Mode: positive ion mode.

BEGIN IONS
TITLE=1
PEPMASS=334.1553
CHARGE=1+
126.0219 18
130.0651 100 C9H8N+
131.0685 11
144.0813 14 C10H10N+
188.0706 12 C11H10NO2+
205.0970 8 C11H13N2O2+
217.0975 9 C12H13N2O2+
255.1123 37 C15H15N2O2+ loss of C5H5N
256.1160 4
301.1180 11
END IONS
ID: [M+H]+ of C20H19N3O2; best candidate, uncertain: O=C(O)C(Cc1c[nH]c2ccccc12)NCc1c[nH]c2ccccc12. Likely class: Indoles and derivatives. Estimated probability 0.63. RT 177 s.
Chance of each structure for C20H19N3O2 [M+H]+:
  O=C(O)C(Cc1c[nH]c2ccccc12)NCc1c[nH]c2ccccc12 (0.63)
  other (0.37)

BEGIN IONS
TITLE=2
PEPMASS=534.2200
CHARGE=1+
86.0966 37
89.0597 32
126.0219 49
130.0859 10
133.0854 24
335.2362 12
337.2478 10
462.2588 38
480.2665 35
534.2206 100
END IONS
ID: By mass alone: 89.0597 C4H9O2+, 86.0966 C5H12N+. Commonly read as 89.0597 (polyethylene glycol unit), 86.0966 (leucine or isoleucine immonium), though other structures fit. Formula: undetermined. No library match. RT 182 s.

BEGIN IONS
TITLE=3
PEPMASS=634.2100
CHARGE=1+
86.0967 7 C5H12N+
148.0040 35
395.2559 15 C21H40KO4+
484.2481 11 C23H43KNO5S+
502.2601 10 C23H45KNO6S+
518.2258 7 C24H40NO7S2+
520.2701 25
536.2355 100 C24H42NO8S2+ loss of C2H3KO2
537.2383 30
538.2814 8 C26H45KNO8+ loss of O2S2
END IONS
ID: Tentatively 3-Sulfocholyltaurine, CC(CCC(=O)NCCS(=O)(=O)O)C1CCC2C3C(O)CC4CC(OS(=O)(=O)O)CCC4(C)C3CC(O)C12C or a related isomer (C26H45NO10S2, [M+K]+). Likely class: Steroids and steroid derivatives. This ion alone may not settle the call. Estimated probability 0.51. RT 187 s.

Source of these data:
Source: Mus musculus
MS platform: Q Exactive
Preparation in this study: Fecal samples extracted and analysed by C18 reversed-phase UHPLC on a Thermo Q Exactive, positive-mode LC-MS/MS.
Run details: time: day 4 of sleep disruption; method: C18 RP UHPLC, Q Exactive, positive mode; latitude and longitude as deposited: 42.06 N, 87.67 W; medium: high-fat diet; material: feces; strain: C57BL/6N; treatment: sleep disruption
Dataset: ONR MouseStudy
